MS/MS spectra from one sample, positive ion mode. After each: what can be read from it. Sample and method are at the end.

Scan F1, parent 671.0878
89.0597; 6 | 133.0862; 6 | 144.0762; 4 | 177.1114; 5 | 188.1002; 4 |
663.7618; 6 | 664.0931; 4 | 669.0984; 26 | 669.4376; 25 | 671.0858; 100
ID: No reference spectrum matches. No confident formula. By mass alone: 144.0762 C5H10N3O2+, 133.0862 C6H13O3+, 89.0597 C4H9O2+. Retention 7.7 min.

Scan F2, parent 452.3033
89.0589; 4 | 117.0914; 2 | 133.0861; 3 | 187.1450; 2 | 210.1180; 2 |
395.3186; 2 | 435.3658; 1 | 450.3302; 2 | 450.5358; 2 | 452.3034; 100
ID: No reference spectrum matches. No confident formula. By mass alone: 133.0861 C6H13O3+, 117.0914 C6H13O2+, 89.0589 C4H9O2+. Retention 7.6 min.

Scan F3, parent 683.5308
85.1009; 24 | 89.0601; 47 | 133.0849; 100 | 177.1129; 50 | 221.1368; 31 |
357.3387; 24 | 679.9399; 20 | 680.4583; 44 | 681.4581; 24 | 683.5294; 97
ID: Tentative composition C36H75O11+. A better scan would help confirm this. Retention 7.7 min.

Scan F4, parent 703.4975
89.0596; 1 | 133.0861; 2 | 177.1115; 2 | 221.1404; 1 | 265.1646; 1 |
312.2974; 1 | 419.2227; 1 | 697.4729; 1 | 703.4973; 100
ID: Likely formula C36H72O11 ([M+Na]+, ion C36H72NaO11+). Class: Fatty Acyls. A better scan would help confirm this. (p = 0.80). Retention 7.9 min.
Possible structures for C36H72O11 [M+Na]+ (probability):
- CCCCCCCCCCCCCCCCCC(=O)OCCOCCOCCOCCOCCOCCOCCOCCOCCO (35%)
- something else (65%)
Peak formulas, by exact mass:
- 89.0596 C4H9O2+
- 133.0861 C6H13O3+
- 177.1115 C8H17O4+
- 265.1646 C12H25O6+
- 703.4973 precursor

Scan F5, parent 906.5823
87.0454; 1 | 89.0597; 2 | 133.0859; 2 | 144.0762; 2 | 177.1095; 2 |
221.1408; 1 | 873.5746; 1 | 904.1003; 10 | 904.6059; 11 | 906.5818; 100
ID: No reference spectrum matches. No confident formula. By mass alone: 144.0762 C5H10N3O2+, 133.0859 C6H13O3+, 89.0597 C4H9O2+. Retention 7.8 min.

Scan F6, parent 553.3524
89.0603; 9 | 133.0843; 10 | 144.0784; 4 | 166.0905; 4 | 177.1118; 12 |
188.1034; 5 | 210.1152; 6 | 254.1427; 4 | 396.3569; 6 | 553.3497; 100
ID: Tentative composition C32H50NaO6+. A better scan would help confirm this. Retention 7.8 min.

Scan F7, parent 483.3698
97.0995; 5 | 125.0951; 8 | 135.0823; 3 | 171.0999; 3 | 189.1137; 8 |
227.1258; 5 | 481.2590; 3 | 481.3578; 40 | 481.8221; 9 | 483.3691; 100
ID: Tentative composition C28H51O6+. A better scan would help confirm this. Retention 7.6 min.

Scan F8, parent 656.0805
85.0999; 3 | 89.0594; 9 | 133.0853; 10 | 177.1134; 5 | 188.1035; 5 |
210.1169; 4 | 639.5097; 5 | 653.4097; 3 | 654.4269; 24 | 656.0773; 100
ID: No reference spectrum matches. No confident formula. By mass alone: 89.0594 C4H9O2+. Retention 7.7 min.

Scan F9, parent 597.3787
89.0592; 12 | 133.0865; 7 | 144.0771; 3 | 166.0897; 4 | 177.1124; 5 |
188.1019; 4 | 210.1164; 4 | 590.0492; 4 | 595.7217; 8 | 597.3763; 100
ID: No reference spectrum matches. No confident formula. By mass alone: 133.0865 C6H13O3+, 89.0592 C4H9O2+. Retention 7.8 min.

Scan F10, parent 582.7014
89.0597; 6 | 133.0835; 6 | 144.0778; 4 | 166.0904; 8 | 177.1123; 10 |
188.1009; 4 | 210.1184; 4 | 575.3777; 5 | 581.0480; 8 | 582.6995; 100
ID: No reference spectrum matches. No confident formula. By mass alone: 89.0597 C4H9O2+. Retention 7.8 min.

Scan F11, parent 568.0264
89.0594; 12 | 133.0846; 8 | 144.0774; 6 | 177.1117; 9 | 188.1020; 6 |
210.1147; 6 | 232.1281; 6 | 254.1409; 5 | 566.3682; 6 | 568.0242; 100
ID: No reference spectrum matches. No confident formula. By mass alone: 89.0594 C4H9O2+. Retention 7.8 min.

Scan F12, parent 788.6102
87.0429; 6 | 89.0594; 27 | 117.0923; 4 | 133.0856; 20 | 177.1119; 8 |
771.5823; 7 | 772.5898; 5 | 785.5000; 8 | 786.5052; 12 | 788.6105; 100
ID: Likely formula C40H82O13 ([M+NH4]+, ion C40H86NO13+). (p = 0.75). Retention 7.6 min.
Possible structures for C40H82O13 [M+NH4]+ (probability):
- CCCCCCCCCCCCCCCCOCCOCCOCCOCCOCCOCCOCCOCCOCCOCCOCCOCCO (31%)
- something else (69%)
Peak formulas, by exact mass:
- 89.0594 C4H9O2+
- 133.0856 C6H13O3+
- 177.1119 C8H17O4+
- 771.5823 C40H83O13+
- 788.6105 precursor

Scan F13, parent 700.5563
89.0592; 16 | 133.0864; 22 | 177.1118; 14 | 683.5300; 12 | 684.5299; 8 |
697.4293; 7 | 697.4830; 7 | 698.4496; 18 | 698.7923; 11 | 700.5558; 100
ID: Likely CCCCCCCCCCCCCCCCOCCOCCOCCOCCOCCOCCOCCOCCOCCOCCO or a close isomer (C36H74O11, [M+NH4]+). Retention 7.7 min.

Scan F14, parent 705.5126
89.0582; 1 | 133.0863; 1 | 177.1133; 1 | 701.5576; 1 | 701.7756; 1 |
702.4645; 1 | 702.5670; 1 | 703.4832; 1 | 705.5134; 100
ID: Tentative composition C36H74NaO11+. Another ion of the same compound would help confirm this. Retention 7.7 min.

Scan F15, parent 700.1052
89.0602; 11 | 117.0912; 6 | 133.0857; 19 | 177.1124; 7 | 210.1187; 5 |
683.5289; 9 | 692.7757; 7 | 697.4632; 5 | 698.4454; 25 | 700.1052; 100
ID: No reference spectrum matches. No confident formula. By mass alone: 133.0857 C6H13O3+, 117.0912 C6H13O2+, 89.0602 C4H9O2+. Retention 7.7 min.

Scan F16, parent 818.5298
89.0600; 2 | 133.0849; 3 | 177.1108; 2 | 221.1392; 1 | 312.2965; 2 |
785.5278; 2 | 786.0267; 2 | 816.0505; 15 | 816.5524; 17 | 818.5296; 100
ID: Tentative composition C46H77NO9P+. A better scan would help confirm this. Retention 7.9 min.

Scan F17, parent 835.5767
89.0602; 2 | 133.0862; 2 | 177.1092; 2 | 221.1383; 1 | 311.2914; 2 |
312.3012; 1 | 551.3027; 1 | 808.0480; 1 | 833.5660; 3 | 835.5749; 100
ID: Tentative composition C42H84NaO14+. Another ion of the same compound would help confirm this. Retention 7.8 min.

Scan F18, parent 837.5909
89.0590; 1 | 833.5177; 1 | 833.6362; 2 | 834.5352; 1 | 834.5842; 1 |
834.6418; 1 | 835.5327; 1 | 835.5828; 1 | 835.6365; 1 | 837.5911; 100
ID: Tentative composition C42H86NaO14+. Another ion of the same compound would help confirm this. Retention 7.6 min.

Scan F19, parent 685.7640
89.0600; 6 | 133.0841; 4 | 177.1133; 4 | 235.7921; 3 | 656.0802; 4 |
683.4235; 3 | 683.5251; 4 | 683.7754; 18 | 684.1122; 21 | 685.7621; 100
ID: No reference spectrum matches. No confident formula. By mass alone: 89.0600 C4H9O2+. Retention 7.7 min.

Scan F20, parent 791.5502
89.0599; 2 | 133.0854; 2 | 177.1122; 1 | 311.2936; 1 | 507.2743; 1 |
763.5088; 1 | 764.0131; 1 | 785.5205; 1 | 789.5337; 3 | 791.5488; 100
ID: Tentative composition C40H80NaO13+. Retention 7.9 min.

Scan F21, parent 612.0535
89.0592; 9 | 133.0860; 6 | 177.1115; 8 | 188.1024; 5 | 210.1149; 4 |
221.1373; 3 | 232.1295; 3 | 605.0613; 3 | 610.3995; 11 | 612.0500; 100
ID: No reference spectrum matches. No confident formula. By mass alone: 133.0860 C6H13O3+, 89.0592 C4H9O2+. Retention 7.8 min.

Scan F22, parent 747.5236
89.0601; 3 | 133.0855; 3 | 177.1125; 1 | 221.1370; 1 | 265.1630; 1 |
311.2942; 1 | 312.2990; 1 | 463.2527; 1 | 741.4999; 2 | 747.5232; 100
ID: Tentative composition C38H76NaO12+. (p = 0.54). Retention 7.9 min.
Possible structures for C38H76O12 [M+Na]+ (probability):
- CCCCCCCCCCCCCCCCCC(=O)OCCOCCOCCOCCOCCOCCOCCOCCOCCOCCO (48%)
- something else (52%)
Peak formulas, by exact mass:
- 89.0601 C4H9O2+
- 133.0855 C6H13O3+
- 177.1125 C8H17O4+
- 311.2942 C20H39O2+
- 463.2527 C20H40NaO10+
- 747.5232 precursor

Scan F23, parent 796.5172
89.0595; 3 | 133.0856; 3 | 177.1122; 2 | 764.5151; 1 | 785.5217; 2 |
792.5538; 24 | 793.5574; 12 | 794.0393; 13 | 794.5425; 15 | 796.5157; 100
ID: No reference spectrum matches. No confident formula. By mass alone: 133.0856 C6H13O3+, 89.0595 C4H9O2+. Retention 7.9 min.

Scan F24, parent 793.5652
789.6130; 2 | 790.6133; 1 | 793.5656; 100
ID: Tentative composition C40H82NaO13+. Another ion of the same compound would help confirm this. Retention 7.6 min.

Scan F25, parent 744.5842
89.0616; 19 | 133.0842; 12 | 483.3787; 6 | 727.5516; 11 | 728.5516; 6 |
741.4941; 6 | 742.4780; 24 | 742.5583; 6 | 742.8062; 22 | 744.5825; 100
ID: Tentative composition C38H82NO12+. A better scan would help confirm this. Retention 7.6 min.

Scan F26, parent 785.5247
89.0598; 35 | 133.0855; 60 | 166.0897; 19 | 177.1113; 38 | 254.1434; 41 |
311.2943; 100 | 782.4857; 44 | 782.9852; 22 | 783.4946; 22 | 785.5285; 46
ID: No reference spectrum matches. No confident formula. By mass alone: 89.0598 C4H9O2+. Retention 7.9 min.

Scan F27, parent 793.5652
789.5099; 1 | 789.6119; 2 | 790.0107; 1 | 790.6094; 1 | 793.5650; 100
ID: Tentative composition C40H82NaO13+. Another ion of the same compound would help confirm this. Retention 7.6 min.

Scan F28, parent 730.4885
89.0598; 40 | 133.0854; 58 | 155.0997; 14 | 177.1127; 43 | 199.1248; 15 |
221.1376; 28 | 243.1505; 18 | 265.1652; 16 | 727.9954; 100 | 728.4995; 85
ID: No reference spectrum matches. No confident formula. By mass alone: 89.0598 C4H9O2+. Retention 7.9 min.

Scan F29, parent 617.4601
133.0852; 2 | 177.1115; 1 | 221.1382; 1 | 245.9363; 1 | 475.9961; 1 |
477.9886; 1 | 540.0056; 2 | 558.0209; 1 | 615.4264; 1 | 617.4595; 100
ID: Tentative composition C32H66NaO9+. Another ion of the same compound would help confirm this. Retention 7.7 min.

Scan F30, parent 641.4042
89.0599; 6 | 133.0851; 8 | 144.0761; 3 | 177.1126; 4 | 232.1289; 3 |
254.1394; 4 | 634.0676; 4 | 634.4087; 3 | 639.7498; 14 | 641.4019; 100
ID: Tentative composition C36H58NaO8+. A better scan would help confirm this. Retention 7.7 min.

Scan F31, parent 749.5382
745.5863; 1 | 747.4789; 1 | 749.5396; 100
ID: Tentative composition C38H78NaO12+. Another ion of the same compound would help confirm this. Retention 7.7 min.

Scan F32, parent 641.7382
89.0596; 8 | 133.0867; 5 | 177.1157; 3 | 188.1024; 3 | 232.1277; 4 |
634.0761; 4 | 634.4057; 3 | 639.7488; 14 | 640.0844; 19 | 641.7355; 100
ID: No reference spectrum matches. No confident formula. By mass alone: 89.0596 C4H9O2+. Retention 7.8 min.

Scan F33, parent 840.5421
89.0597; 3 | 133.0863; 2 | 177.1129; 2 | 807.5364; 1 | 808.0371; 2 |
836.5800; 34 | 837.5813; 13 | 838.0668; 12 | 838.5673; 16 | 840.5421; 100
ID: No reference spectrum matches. No confident formula. By mass alone: 133.0863 C6H13O3+, 89.0597 C4H9O2+. Retention 7.8 min.

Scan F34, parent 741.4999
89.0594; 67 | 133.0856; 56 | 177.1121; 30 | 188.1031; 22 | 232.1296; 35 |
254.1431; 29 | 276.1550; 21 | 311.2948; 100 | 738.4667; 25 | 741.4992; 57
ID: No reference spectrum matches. No confident formula. By mass alone: 133.0856 C6H13O3+, 89.0594 C4H9O2+. Retention 7.9 min.
